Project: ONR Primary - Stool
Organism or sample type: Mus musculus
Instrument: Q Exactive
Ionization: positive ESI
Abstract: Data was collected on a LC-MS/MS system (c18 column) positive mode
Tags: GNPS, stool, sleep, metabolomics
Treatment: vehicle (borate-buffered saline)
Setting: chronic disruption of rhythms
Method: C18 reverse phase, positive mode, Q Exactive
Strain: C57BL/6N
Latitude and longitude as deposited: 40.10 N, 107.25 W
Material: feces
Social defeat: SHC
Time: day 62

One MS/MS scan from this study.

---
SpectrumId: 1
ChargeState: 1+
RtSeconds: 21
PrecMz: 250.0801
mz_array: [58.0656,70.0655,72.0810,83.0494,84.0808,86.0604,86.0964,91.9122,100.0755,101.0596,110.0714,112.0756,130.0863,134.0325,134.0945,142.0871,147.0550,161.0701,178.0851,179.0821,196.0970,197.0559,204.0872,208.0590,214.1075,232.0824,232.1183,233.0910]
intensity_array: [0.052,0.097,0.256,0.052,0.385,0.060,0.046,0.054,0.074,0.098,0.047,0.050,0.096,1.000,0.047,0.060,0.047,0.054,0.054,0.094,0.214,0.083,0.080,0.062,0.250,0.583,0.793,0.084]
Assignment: Small ions: 130.0863 C6H12NO2+, 101.0596 C5H9O2+, 100.0755 C5H10NO+, 86.0604 C4H8NO+, 84.0808 C5H10N+, 83.0494 C5H7O+, 72.0810 C4H10N+, 70.0655 C4H8N+, 58.0656 C3H8N+. No confident formula. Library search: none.
